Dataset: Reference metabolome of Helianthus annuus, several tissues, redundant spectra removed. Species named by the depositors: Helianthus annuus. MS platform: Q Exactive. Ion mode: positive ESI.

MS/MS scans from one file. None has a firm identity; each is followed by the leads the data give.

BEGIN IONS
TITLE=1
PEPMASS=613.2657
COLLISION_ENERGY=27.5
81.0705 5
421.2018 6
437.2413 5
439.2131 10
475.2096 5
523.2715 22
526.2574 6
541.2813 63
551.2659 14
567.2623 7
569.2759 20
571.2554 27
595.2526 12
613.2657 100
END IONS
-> Ion C34H37N4O7+, likely [M+H]+ of C34H36N4O7; structure open. Likely class: Tetrapyrroles and derivatives. Confidence 0.83.
Assigned peaks: 81.0705: C6H9+; 421.2018: C26H29O5+; 523.2715: C32H35N4O3+; 541.2813: C32H37N4O4+; 551.2659: C33H35N4O4+; 567.2623: C33H35N4O5+; 569.2759: C33H37N4O5+; 571.2554: C32H35N4O6+; 613.2657: precursor

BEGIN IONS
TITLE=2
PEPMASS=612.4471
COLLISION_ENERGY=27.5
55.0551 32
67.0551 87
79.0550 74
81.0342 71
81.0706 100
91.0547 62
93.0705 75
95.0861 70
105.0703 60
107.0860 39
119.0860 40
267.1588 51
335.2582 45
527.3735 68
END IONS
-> Ion C34H62NO8+, likely [M+NH4]+ of C34H58O8; structure open. Confidence 0.81.
Assigned peaks: 55.0551: C4H7+; 67.0551: C5H7+; 79.0550: C6H7+; 81.0342: C5H5O+; 81.0706: C6H9+; 91.0547: C7H7+; 93.0705: C7H9+; 95.0861: C7H11+; 105.0703: C8H9+; 107.0860: C8H11+; 119.0860: C9H11+; 335.2582: C21H35O3+; 527.3735: C33H51O5+

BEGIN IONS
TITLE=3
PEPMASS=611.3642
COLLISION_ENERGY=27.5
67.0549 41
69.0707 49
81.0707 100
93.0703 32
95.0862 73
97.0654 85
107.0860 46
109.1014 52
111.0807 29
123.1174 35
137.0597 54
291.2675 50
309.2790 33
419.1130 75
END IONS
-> Best ion formula, uncertain: C29H55O13+. Confidence 0.64.
Assigned peaks: 67.0549: C5H7+; 69.0707: C5H9+; 81.0707: C6H9+; 93.0703: C7H9+; 95.0862: C7H11+; 97.0654: C6H9O+; 107.0860: C8H11+; 109.1014: C8H13+; 111.0807: C7H11O+; 123.1174: C9H15+; 137.0597: C8H9O2+; 309.2790: C20H37O2+

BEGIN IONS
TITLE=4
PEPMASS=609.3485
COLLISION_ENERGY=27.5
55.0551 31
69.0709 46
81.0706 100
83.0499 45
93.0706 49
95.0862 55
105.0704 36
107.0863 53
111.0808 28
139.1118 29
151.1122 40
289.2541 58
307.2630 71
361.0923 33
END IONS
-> Ion C29H53O13+, likely [M+H]+ of C29H52O13; structure open. Confidence 0.78.
Assigned peaks: 55.0551: C4H7+; 69.0709: C5H9+; 81.0706: C6H9+; 83.0499: C5H7O+; 93.0706: C7H9+; 95.0862: C7H11+; 105.0704: C8H9+; 107.0863: C8H11+; 111.0808: C7H11O+; 139.1118: C9H15O+; 151.1122: C10H15O+; 289.2541: C20H33O+

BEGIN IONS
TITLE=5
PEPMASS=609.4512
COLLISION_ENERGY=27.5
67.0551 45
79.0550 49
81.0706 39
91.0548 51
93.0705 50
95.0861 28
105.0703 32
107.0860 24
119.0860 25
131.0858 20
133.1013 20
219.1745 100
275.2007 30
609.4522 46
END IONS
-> Best ion formula, uncertain: C39H61O5+.
Assigned peaks: 67.0551: C5H7+; 79.0550: C6H7+; 81.0706: C6H9+; 91.0548: C7H7+; 93.0705: C7H9+; 95.0861: C7H11+; 105.0703: C8H9+; 107.0860: C8H11+; 119.0860: C9H11+; 131.0858: C10H11+; 133.1013: C10H13+; 219.1745: C15H23O+; 275.2007: C18H27O2+; 609.4522: precursor

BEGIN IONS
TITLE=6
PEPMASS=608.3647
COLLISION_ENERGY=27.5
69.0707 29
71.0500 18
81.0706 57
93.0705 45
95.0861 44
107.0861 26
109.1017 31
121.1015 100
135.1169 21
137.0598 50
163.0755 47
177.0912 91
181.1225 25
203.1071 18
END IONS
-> Best ion formula, uncertain: C29H54NO12+. Confidence 0.60.
Assigned peaks: 69.0707: C5H9+; 71.0500: C4H7O+; 81.0706: C6H9+; 93.0705: C7H9+; 95.0861: C7H11+; 107.0861: C8H11+; 109.1017: C8H13+; 121.1015: C9H13+; 135.1169: C10H15+; 137.0598: C8H9O2+; 163.0755: C10H11O2+; 177.0912: C11H13O2+; 181.1225: C11H17O2+; 203.1071: C13H15O2+

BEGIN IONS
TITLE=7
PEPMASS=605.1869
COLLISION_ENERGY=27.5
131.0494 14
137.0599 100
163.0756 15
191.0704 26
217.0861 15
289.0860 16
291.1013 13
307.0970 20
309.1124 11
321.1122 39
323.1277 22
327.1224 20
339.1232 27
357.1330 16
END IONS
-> Ion C29H33O14+, likely [M+H]+ of C29H32O14; structure open. Confidence 0.81.
Assigned peaks: 131.0494: C9H7O+; 137.0599: C8H9O2+; 163.0756: C10H11O2+; 191.0704: C11H11O3+; 217.0861: C13H13O3+; 289.0860: C19H13O3+; 307.0970: C19H15O4+; 309.1124: C19H17O4+; 321.1122: C20H17O4+; 339.1232: C20H19O5+

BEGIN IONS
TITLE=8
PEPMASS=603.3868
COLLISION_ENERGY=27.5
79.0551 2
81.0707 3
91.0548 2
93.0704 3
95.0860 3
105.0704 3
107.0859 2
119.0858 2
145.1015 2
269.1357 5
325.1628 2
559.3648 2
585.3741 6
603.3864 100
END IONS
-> Ion C33H56NaO8+, likely [M+Na]+ of C33H56O8; structure open. Confidence 0.96.
Assigned peaks: 79.0551: C6H7+; 81.0707: C6H9+; 91.0548: C7H7+; 93.0704: C7H9+; 95.0860: C7H11+; 105.0704: C8H9+; 107.0859: C8H11+; 119.0858: C9H11+; 145.1015: C11H13+; 325.1628: C15H26NaO6+; 603.3864: precursor

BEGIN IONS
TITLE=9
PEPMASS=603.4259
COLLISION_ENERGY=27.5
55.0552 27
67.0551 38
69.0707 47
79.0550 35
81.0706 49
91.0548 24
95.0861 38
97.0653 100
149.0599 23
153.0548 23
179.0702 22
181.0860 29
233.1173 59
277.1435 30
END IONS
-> Candidate ion formulas, none certain: C36H59O7+ (score 0.77, explains 76%). If right, neutral C36H58O7, [M+H]+. Assuming C36H59O7+: assigned ions: 277.1435 C16H21O4+, 233.1173 C14H17O3+, 181.0860 C10H13O3+, 179.0702 C10H11O3+, 153.0548 C8H9O3+, 149.0599 C9H9O2+, 97.0653 C6H9O+, 95.0861 C7H11+, 91.0548 C7H7+, 81.0706 C6H9+, 79.0550 C6H7+, 69.0707 C5H9+, 67.0551 C5H7+, 55.0552 C4H7+.

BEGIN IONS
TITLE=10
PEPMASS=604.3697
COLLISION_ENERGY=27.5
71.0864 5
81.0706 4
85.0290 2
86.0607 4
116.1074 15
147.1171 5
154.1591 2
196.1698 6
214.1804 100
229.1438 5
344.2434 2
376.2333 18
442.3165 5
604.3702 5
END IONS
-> Best ion formula, uncertain: C30H54NO11+. Confidence 0.56.
Assigned peaks: 71.0864: C5H11+; 81.0706: C6H9+; 86.0607: C4H8NO+; 116.1074: C6H14NO+; 147.1171: C11H15+; 196.1698: C12H22NO+; 214.1804: C12H24NO2+; 229.1438: C12H21O4+; 376.2333: C18H34NO7+; 442.3165: C24H44NO6+; 604.3702: precursor

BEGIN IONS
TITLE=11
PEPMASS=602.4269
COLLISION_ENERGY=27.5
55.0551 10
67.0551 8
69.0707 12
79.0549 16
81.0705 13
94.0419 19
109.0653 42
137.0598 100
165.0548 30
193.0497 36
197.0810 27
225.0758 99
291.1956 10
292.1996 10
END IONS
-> By mass alone: 109.0653 C7H9O+, 81.0705 C6H9+, 79.0549 C6H7+.

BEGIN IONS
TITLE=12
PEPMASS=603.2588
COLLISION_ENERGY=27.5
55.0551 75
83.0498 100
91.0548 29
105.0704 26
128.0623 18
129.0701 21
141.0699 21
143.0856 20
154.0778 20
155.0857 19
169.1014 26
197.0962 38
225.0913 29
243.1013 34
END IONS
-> By mass alone: 169.1014 C13H13+, 155.0857 C12H11+, 143.0856 C11H11+, 141.0699 C11H9+, 129.0701 C10H9+, 105.0704 C8H9+, 91.0548 C7H7+, 83.0498 C5H7O+. Commonly read as 91.0548 (benzyl or tropylium), though other structures fit.

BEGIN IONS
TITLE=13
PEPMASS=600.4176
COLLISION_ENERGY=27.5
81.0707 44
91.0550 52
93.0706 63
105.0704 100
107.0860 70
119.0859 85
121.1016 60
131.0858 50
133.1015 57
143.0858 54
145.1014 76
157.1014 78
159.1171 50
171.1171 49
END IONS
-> By mass alone: 171.1171 C13H15+, 159.1171 C12H15+, 157.1014 C12H13+, 145.1014 C11H13+, 143.0858 C11H11+, 133.1015 C10H13+, 131.0858 C10H11+, 121.1016 C9H13+, 119.0859 C9H11+, 107.0860 C8H11+, 105.0704 C8H9+, 93.0706 C7H9+, 91.0550 C7H7+. Commonly read as 91.0550 (benzyl or tropylium), though other structures fit. Candidate ion formulas, none certain: C36H59NO4P+ (score 0.23, explains 95%).

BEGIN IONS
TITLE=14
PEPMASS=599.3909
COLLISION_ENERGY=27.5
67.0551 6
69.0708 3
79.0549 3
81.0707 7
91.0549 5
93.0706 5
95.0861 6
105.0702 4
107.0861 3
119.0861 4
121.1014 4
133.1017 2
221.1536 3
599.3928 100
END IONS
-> By mass alone: 133.1017 C10H13+, 121.1014 C9H13+, 119.0861 C9H11+, 107.0861 C8H11+, 105.0702 C8H9+, 95.0861 C7H11+, 93.0706 C7H9+, 91.0549 C7H7+, 79.0549 C6H7+. Commonly read as 91.0549 (benzyl or tropylium), though other structures fit.

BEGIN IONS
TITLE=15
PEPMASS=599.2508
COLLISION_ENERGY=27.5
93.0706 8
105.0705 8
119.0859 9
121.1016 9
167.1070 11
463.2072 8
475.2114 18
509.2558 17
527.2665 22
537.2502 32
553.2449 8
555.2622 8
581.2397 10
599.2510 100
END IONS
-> Best ion formula, uncertain: C33H35N4O7+. The call may need more than this one scan. Confidence 0.73.
Assigned peaks: 93.0706: C7H9+; 105.0705: C8H9+; 119.0859: C9H11+; 121.1016: C9H13+; 167.1070: C10H15O2+; 475.2114: C27H29N3O5+•; 509.2558: C31H33N4O3+; 527.2665: C31H35N4O4+; 537.2502: C32H33N4O4+; 553.2449: C32H33N4O5+; 555.2622: C32H35N4O5+; 581.2397: C33H33N4O6+; 599.2510: precursor

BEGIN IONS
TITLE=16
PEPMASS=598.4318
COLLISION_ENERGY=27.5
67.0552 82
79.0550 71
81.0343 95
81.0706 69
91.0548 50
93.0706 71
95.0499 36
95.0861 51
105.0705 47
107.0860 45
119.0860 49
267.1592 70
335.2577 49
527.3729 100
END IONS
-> Ion C33H60NO8+, likely [M+NH4]+ of C33H56O8; structure open. Confidence 0.93.
Assigned peaks: 67.0552: C5H7+; 79.0550: C6H7+; 81.0343: C5H5O+; 81.0706: C6H9+; 91.0548: C7H7+; 93.0706: C7H9+; 95.0499: C6H7O+; 95.0861: C7H11+; 105.0705: C8H9+; 107.0860: C8H11+; 119.0860: C9H11+; 267.1592: C15H23O4+

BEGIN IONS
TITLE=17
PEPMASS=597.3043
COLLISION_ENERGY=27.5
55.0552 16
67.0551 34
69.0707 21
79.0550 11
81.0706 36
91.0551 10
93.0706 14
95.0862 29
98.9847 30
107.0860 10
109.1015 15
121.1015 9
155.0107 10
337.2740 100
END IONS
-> Tentatively the lipid LPI 18:2 (C27H49O12P, [M+H]+). Confidence 0.59.
Assigned peaks: 55.0552: C4H7+; 67.0551: C5H7+; 69.0707: C5H9+; 79.0550: C6H7+; 81.0706: C6H9+; 91.0551: C7H7+; 93.0706: C7H9+; 95.0862: C7H11+; 98.9847: H4O4P+; 107.0860: C8H11+; 109.1015: C8H13+; 121.1015: C9H13+; 155.0107: C3H8O5P+; 337.2740: C21H37O3+

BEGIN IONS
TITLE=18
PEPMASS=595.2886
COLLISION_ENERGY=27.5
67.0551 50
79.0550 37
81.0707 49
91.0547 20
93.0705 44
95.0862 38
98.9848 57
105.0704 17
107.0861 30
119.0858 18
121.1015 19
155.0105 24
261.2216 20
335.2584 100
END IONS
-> Tentatively the lipid LPI 18:3 (C27H47O12P, [M+H]+). Confidence 0.64.
Assigned peaks: 67.0551: C5H7+; 79.0550: C6H7+; 81.0707: C6H9+; 91.0547: C7H7+; 93.0705: C7H9+; 95.0862: C7H11+; 98.9848: H4O4P+; 105.0704: C8H9+; 107.0861: C8H11+; 119.0858: C9H11+; 121.1015: C9H13+; 155.0105: C3H8O5P+; 261.2216: C18H29O+; 335.2584: C21H35O3+

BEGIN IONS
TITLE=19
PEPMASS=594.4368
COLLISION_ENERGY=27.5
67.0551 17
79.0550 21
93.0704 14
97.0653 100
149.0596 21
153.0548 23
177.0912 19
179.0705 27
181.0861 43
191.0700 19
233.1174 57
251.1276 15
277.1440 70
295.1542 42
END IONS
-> Best ion formula, uncertain: C34H60NO7+. Confidence 0.79.
Assigned peaks: 67.0551: C5H7+; 79.0550: C6H7+; 93.0704: C7H9+; 97.0653: C6H9O+; 149.0596: C9H9O2+; 153.0548: C8H9O3+; 177.0912: C11H13O2+; 179.0705: C10H11O3+; 181.0861: C10H13O3+; 191.0700: C11H11O3+; 233.1174: C14H17O3+; 251.1276: C14H19O4+; 277.1440: C16H21O4+; 295.1542: C16H23O5+

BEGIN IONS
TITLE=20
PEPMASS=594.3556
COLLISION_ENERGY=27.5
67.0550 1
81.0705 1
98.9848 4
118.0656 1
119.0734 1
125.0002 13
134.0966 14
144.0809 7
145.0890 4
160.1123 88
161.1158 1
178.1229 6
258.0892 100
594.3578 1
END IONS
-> By mass alone: 160.1123 C11H14N+, 144.0809 C10H10N+, 134.0966 C9H12N+. Candidate ion formulas, none certain: C32H53NO7P+ (score 0.49, explains 95%).

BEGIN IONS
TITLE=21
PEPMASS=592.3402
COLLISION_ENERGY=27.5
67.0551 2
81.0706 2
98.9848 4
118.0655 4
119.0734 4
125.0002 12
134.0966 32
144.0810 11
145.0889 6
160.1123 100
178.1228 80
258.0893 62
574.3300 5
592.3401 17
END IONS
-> Candidate ion formulas, none certain: C32H51NO7P+ (score 0.87, explains 97%). If right, neutral C32H50NO7P, [M+H]+. Assuming C32H51NO7P+: fragments: 574.3300 C32H49NO6P+, 258.0893 C11H17NO4P+, 178.1228 C11H16NO+, 160.1123 C11H14N+, 144.0810 C10H10N+, 134.0966 C9H12N+, 125.0002 C2H6O4P+.

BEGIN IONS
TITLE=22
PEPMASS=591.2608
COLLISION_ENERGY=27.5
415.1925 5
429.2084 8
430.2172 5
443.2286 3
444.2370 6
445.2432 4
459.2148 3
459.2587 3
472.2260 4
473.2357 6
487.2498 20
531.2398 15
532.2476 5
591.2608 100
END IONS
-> Best ion formula, uncertain: C35H35N4O5+. Confidence 0.56.
Assigned peaks: 429.2084: C29H25N4+; 430.2172: C31H28NO+; 473.2357: C31H29N4O+; 531.2398: C33H31N4O3+; 532.2476: C33H32N4O3+•; 591.2608: precursor
Ranked candidates for C35H34N4O5 [M+H]+: C=CC1=C(C)C2=NC1=CC1=NC(=Cc3[nH]c(c(=C(O)CC(=O)OC)c3C)=CC3=NC(=C2)C(C)=C3CCC(=O)O)C(C=C)=C1C: 0.07; C=Cc1c(C)c2cc3nc(c4c5nc(cc6[nH]c(cc1[nH]2)c(C)c6CC)C(C)=C5C(=O)OC(=O)C4)C1(CC1CC(=O)O)C3C: 0.05; none of these: 0.88

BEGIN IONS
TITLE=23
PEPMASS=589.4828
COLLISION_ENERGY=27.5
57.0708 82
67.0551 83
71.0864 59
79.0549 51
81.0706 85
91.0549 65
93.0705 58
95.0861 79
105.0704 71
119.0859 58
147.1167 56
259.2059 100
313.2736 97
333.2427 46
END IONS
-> By mass alone: 119.0859 C9H11+, 105.0704 C8H9+, 95.0861 C7H11+, 93.0705 C7H9+, 91.0549 C7H7+, 81.0706 C6H9+, 79.0549 C6H7+. Commonly read as 91.0549 (benzyl or tropylium), though other structures fit.

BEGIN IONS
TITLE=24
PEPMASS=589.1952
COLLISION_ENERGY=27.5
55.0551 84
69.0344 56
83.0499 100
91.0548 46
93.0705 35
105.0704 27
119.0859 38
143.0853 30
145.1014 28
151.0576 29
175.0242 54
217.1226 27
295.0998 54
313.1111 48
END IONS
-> Best ion formula, uncertain: C26H37O13S+. Confidence 0.59.
Assigned peaks: 55.0551: C4H7+; 69.0344: C4H5O+; 83.0499: C5H7O+; 91.0548: C7H7+; 93.0705: C7H9+; 105.0704: C8H9+; 119.0859: C9H11+; 143.0853: C11H11+; 145.1014: C11H13+; 151.0576: C9H11S+; 175.0242: C6H7O6+; 217.1226: C14H17O2+; 295.0998: C15H19O4S+; 313.1111: C15H21O5S+

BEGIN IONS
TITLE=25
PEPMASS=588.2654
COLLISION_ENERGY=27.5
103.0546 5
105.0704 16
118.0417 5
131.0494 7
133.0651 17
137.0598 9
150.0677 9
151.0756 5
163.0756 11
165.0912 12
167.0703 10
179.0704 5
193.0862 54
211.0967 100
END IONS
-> Tentatively COc1cc(C(O)C(CO)Oc2c(OC)cc(CCCO)cc2OC)ccc1OC1OC(CO)C(O)C(O)C1O or a related isomer (C27H38O13, [M+NH4]+). Likely class: Lignan glycosides. Confidence 0.52.
Assigned peaks: 103.0546: C8H7+; 105.0704: C8H9+; 131.0494: C9H7O+; 133.0651: C9H9O+; 137.0598: C8H9O2+; 151.0756: C9H11O2+; 163.0756: C10H11O2+; 165.0912: C10H13O2+; 167.0703: C9H11O3+; 179.0704: C10H11O3+; 193.0862: C11H13O3+; 211.0967: C11H15O4+

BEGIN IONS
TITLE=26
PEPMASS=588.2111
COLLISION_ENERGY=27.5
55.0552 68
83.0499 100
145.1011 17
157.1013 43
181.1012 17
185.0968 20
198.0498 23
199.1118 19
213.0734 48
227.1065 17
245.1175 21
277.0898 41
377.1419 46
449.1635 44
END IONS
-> By mass alone: 157.1013 C12H13+, 83.0499 C5H7O+.

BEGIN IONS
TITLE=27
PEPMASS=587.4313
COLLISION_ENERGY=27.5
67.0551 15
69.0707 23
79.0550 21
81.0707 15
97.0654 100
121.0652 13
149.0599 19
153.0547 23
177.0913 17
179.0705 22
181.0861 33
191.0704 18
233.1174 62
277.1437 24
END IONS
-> Best ion formula, uncertain: C36H59O6+. Confidence 0.83.
Assigned peaks: 67.0551: C5H7+; 69.0707: C5H9+; 79.0550: C6H7+; 81.0707: C6H9+; 97.0654: C6H9O+; 121.0652: C8H9O+; 149.0599: C9H9O2+; 153.0547: C8H9O3+; 177.0913: C11H13O2+; 179.0705: C10H11O3+; 181.0861: C10H13O3+; 191.0704: C11H11O3+; 233.1174: C14H17O3+; 277.1437: C16H21O4+
Ranked candidates for C36H58O6 [M+H]+: CCOC(=O)C(CCCCCCCCCC1CC2=CC(=O)CCC2(C)C2CCC3(C)C(CCC3(C)O)C12)C(=O)OCC: 0.14; none of these: 0.86

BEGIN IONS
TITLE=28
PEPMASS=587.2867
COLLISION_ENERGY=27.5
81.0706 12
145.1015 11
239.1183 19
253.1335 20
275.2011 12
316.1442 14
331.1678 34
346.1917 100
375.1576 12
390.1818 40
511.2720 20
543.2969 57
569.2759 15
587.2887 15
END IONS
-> Mass differences fit CO2 to 543.2969. By mass alone: 145.1015 C11H13+, 81.0706 C6H9+.

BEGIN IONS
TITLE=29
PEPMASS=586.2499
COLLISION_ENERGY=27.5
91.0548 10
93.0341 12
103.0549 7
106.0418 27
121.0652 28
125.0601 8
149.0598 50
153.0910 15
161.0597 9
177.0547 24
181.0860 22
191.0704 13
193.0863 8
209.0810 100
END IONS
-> Tentatively Citrusin B, COc1cc(C(O)C(CO)Oc2c(OC)cc(C=CCO)cc2OC)ccc1OC1OC(CO)C(O)C(O)C1O or a related isomer (C27H36O13, [M+NH4]+). Confidence 0.52.
Assigned peaks: 91.0548: C7H7+; 93.0341: C6H5O+; 103.0549: C8H7+; 106.0418: C7H6O+•; 121.0652: C8H9O+; 125.0601: C7H9O2+; 149.0598: C9H9O2+; 153.0910: C9H13O2+; 161.0597: C10H9O2+; 177.0547: C10H9O3+; 181.0860: C10H13O3+; 191.0704: C11H11O3+; 193.0863: C11H13O3+; 209.0810: C11H13O4+
Ranked candidates for C27H36O13 [M+NH4]+: Citrusin B, COc1cc(C(O)C(CO)Oc2c(OC)cc(C=CCO)cc2OC)ccc1OC1OC(CO)C(O)C(O)C1O: 0.29; Guaiacylglycerol beta-sinapyl ether 7-O-glucoside, COc1cc(C(OC2OC(CO)C(O)C(O)C2O)C(CO)Oc2c(OC)cc(C=CCO)cc2OC)ccc1O: 0.11; COc1cc(C(O)C(CO)Oc2c(OC)cc(C=CCOC3OC(CO)C(O)C(O)C3O)cc2OC)ccc1O: 0.03; none of these: 0.57
